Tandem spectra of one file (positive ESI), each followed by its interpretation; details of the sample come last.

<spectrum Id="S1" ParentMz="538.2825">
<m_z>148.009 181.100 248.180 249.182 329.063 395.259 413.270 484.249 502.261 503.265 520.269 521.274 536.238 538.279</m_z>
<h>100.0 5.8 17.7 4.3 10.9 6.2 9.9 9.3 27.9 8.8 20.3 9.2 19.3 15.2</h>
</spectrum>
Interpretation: Ion formula C26H45NNaO7S+; adduct and structure open. A better scan would help confirm this. Some main peaks are unassigned, so the spectrum may be mixed. Eluted at 258 s.

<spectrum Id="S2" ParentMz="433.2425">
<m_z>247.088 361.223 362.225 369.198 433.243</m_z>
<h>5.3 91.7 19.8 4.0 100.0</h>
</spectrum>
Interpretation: Likely formula C19H38O9 ([M+Na]+, ion C19H38NaO9+). Class: Carboxylic acids and derivatives. Eluted at 259 s.
Structure candidates for C19H38O9 [M+Na]+, most likely first: CCCCOCCOCCOCCOCCOCCOCCOCCC(=O)O: 0.23 | something else: 0.77

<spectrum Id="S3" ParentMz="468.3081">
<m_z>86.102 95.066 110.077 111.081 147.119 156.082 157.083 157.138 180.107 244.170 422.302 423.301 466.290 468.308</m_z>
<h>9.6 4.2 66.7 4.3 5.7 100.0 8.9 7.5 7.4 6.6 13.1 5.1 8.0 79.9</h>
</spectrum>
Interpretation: Likely formula C24H41N3O6 ([M+H]+, ion C24H42N3O6+). A better scan would help confirm this. Eluted at 261 s.

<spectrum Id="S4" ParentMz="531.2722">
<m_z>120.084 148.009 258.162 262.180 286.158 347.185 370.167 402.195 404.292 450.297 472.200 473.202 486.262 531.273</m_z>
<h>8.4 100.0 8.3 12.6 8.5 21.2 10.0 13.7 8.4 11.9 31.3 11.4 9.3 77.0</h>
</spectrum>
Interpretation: Main product ions: 472.200 C20H35NNaO8S+, 370.167 C16H29NNaO5S+, 262.180 C14H25NNaO2+. Likely formula C23H44N2O8S ([M+Na]+, ion C23H44N2NaO8S+). Eluted at 263 s.

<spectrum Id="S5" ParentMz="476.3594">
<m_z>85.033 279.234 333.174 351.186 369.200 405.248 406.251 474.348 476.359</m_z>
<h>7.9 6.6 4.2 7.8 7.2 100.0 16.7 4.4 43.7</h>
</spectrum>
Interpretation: Best ion formula, uncertain: C25H50NO7+. Some main peaks are unassigned, so the spectrum may be mixed. Eluted at 264 s.

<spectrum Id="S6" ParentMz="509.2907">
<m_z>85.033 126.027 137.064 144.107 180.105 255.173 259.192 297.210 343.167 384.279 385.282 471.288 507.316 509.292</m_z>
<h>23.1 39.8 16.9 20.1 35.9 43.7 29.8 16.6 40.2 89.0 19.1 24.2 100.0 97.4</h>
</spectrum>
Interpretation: Likely formula C23H44N2O8S ([M+H]+, ion C23H45N2O8S+). Eluted at 264 s.
Structure candidates for C23H44N2O8S [M+H]+, most likely first: C[N+](C)(C)CC(CC(=O)[O-])OC(=O)CCCCCCCCCCCCC(=O)NCCS(=O)(=O)O (in silico): 0.23 | something else: 0.77

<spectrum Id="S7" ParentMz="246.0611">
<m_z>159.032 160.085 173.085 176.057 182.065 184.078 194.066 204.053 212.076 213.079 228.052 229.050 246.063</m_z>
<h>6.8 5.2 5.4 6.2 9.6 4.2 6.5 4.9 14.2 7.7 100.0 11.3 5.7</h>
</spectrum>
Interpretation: Best ion formula, uncertain: C13H12NO2S+. A better scan would help confirm this. Eluted at 266 s.

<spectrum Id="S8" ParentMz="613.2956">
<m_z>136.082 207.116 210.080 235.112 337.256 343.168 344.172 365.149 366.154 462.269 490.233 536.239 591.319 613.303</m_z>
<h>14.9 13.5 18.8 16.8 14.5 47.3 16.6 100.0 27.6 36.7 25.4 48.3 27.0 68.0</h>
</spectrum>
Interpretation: Unknown. Eluted at 266 s.

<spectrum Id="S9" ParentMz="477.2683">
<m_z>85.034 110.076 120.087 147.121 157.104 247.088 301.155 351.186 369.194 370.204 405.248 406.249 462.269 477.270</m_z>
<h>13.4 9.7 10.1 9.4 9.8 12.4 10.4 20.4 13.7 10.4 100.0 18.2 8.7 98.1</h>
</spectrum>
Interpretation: No confident match or formula. Eluted at 266 s.

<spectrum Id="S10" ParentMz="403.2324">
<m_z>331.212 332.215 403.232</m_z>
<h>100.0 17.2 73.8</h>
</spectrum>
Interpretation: Likely formula C18H36O8 ([M+Na]+, ion C18H36NaO8+). Eluted at 267 s.
Structure candidates for C18H36O8 [M+Na]+, most likely first: CC(O)COC(C)COC(C)COC(C)COC(C)COCCC(=O)O: 0.30 | CCC(C)COCCOCCOCCOCCOCCOCCC(=O)O: 0.12 | CC(O)COC(C)COC(C)COC(C)COC(C)COC(C)C(=O)O (in silico): 0.03 | something else: 0.55

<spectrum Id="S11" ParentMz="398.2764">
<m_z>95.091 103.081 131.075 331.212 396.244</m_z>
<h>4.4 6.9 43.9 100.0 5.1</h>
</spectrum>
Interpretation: Best ion formula, uncertain: C18H40NO8+. Another ion of the same compound would help confirm this. Eluted at 268 s.

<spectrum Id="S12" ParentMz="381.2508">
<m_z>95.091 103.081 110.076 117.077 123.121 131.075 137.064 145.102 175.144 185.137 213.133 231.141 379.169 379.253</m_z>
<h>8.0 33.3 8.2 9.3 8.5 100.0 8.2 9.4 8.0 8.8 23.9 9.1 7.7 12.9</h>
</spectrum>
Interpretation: Best ion formula, uncertain: C18H37O8+. Another ion of the same compound would help confirm this. Some main peaks are unassigned, so the spectrum may be mixed. Eluted at 269 s.

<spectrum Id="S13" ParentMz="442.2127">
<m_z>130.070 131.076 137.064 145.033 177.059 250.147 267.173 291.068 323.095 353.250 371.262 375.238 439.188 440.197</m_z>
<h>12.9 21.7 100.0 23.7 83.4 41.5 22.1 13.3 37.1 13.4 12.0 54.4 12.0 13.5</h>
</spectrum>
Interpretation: Unknown. Eluted at 273 s.

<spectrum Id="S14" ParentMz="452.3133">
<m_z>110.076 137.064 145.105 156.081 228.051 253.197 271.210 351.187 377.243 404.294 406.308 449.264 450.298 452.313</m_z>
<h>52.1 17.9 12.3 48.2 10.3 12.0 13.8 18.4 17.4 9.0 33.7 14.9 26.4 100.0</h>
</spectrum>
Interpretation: Peaks explained: 406.308 C23H40N3O3+, 404.294 C23H38N3O3+, 377.243 C21H33N2O4+, 156.081 C11H10N+. Best ion formula, uncertain: C24H42N3O5+. Eluted at 274 s.

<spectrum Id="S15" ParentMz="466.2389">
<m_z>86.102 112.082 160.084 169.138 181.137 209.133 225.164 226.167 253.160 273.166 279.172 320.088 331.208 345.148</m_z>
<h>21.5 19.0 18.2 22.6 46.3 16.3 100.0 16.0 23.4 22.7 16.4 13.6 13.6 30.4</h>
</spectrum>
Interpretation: Peaks explained: 331.208 C16H31N2O3S+, 279.172 C15H23N2O3+, 225.164 C17H21+. Likely formula C23H35N3O5S ([M+H]+, ion C23H36N3O5S+). Eluted at 277 s.

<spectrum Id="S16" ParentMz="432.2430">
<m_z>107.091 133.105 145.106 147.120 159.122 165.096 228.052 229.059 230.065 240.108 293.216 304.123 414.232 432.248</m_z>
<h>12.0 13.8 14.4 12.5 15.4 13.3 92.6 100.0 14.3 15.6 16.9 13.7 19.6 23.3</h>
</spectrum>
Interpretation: Ranked ion formulas (unconfirmed): C21H38NO6S+ (score 0.56, explains 73%). The first would be C21H37NO6S as [M+H]+. If C21H38NO6S+: assigned ions: 414.232 C21H36NO5S+, 293.216 C15H33O3S+, 240.108 C12H18NO2S+, 228.052 C9H10NO6+. Neutral losses: H2O to 414.232. Eluted at 278 s.

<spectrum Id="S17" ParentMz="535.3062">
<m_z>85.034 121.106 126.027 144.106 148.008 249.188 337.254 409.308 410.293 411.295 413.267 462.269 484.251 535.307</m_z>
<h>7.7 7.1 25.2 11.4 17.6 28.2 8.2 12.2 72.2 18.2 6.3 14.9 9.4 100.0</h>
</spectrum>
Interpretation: Assigned ions: 413.267 C21H37N2O6+, 410.293 C23H40NO5+, 409.308 C23H41N2O4+, 249.188 C13H29O2S+. Best ion formula, uncertain: C25H47N2O8S+. Eluted at 279 s.
Structure candidates for C25H46N2O8S [M+H]+, most likely first: C[N+](C)(C)CC(CC(=O)[O-])OC(=O)CCCCCCCC=CCCCCCC(=O)NCCS(=O)(=O)O (in silico): 0.22 | something else: 0.78

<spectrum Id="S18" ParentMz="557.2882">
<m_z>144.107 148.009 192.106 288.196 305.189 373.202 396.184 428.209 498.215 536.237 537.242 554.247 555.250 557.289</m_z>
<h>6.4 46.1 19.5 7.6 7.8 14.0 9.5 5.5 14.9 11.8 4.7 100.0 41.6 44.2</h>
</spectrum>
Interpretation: Best ion formula, uncertain: C25H46N2NaO8S+. Another ion of the same compound would help confirm this. Some main peaks are unassigned, so the spectrum may be mixed. Eluted at 281 s.

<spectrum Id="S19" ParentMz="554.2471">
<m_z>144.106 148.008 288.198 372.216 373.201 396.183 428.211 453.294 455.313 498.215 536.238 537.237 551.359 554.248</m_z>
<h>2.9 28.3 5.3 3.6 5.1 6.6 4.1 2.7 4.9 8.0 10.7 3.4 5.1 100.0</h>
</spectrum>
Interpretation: Ranked ion formulas (unconfirmed): C30H34F2N3O5+ (score 0.17, explains 71%); C27H35F3N3O6+ (score 0.11, explains 71%). Neutral losses: H2O to 536.238. Eluted at 281 s.

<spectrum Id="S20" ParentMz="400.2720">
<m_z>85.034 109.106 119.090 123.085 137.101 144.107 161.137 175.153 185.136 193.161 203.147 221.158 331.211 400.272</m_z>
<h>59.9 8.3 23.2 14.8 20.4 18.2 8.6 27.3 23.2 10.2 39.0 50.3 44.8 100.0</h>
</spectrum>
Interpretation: Ion formula C21H38NO6+; adduct and structure open. Some main peaks are unassigned, so the spectrum may be mixed. Eluted at 282 s.

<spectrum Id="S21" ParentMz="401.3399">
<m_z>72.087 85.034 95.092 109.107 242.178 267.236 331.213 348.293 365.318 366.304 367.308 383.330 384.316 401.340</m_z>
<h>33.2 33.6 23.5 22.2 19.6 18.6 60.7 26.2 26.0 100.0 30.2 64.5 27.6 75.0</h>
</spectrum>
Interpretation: Peaks explained: 383.330 C22H43N2O3+, 366.304 C22H40NO3+, 365.318 C22H41N2O2+, 348.293 C22H38NO2+. Likely formula C22H44N2O4 ([M+H]+, ion C22H45N2O4+). Eluted at 285 s.

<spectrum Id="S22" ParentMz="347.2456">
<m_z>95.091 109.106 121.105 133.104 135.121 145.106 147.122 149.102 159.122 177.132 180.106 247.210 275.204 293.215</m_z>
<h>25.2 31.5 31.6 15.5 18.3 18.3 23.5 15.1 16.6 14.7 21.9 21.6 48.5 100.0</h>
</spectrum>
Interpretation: Peaks explained: 293.215 C18H29O3+, 275.204 C18H27O2+. Likely formula C18H34O6 ([M+H]+, ion C18H35O6+). Some main peaks are unassigned, so the spectrum may be mixed. Eluted at 287 s.

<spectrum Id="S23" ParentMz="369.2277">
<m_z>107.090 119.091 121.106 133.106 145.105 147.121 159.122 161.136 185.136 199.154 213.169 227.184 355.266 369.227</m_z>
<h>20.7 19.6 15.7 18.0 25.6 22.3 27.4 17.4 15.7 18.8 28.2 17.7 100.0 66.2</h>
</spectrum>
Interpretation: Ion formula C18H34NaO6+; adduct and structure open. Another ion of the same compound would help confirm this. Some main peaks are unassigned, so the spectrum may be mixed. Eluted at 289 s.

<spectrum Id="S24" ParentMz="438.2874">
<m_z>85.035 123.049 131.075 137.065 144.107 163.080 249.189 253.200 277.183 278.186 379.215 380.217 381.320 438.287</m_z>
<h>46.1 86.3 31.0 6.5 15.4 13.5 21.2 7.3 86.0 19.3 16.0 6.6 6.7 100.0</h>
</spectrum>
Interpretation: Best ion formula, uncertain: C24H40NO6+. A better scan would help confirm this. Eluted at 289 s.

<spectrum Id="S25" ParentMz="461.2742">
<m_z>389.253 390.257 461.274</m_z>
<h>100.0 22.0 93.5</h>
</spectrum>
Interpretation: Likely formula C21H42O9 ([M+Na]+, ion C21H42NaO9+). Eluted at 290 s.
Structure candidates for C21H42O9 [M+Na]+, most likely first: CC(O)COC(C)COC(C)COC(C)COC(C)COC(C)COCCC(=O)O: 0.24 | CC(O)COC(C)COC(C)COC(C)COC(C)COC(C)COC(C)C(=O)O (in silico): 0.11 | something else: 0.65

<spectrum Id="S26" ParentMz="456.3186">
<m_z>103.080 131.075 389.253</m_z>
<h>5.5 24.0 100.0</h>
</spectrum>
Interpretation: Likely formula C21H42O9 ([M+NH4]+, ion C21H46NO9+). A better scan would help confirm this. Eluted at 290 s.

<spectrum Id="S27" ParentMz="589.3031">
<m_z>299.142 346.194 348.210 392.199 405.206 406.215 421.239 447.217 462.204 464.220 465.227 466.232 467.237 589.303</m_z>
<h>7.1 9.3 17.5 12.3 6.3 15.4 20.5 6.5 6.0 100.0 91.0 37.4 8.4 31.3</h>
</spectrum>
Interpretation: Fragment formulas: 464.220 C26H30N3O5+, 348.210 C22H26N3O+. Likely formula C33H40N4O6 ([M+H]+, ion C33H41N4O6+). Class: Tetrapyrroles and derivatives. Eluted at 292 s.
Structure candidates for C33H40N4O6 [M+H]+, most likely first: CC=C1C(=CC2=NC(=Cc3[nH]c(CC4NC(=O)C(CC)=C4C)c(C)c3CCC(=O)O)C(CCC(=O)O)=C2C)NC(=O)C1C (in silico): 0.13 | something else: 0.87

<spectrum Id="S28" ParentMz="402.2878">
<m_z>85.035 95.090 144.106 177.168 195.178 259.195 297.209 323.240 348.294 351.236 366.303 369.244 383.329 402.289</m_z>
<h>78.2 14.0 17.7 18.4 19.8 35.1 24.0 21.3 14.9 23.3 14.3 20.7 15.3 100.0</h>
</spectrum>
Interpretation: Best ion formula, uncertain: C21H40NO6+. A better scan would help confirm this. Some main peaks are unassigned, so the spectrum may be mixed. Eluted at 294 s.

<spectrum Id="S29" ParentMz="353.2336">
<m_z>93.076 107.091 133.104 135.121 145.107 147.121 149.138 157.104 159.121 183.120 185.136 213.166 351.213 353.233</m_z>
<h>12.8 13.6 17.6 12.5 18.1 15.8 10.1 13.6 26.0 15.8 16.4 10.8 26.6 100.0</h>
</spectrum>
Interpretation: Best ion formula, uncertain: C20H33O5+. Some main peaks are unassigned, so the spectrum may be mixed. Eluted at 295 s.

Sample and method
Organism: Mus musculus
Acquired on: impact
Sample metadata: material: feces; extract: 50% methanol; latitude and longitude as deposited: 32.84 N, 117.26 W; health: healthy; treatment: uninfected control; time: day 21 post-infection; infection phase: post; method: LC-MS C18 positive ESI, maXis Impact
Tags: Chagas, fecal, Trypanosoma cruzi
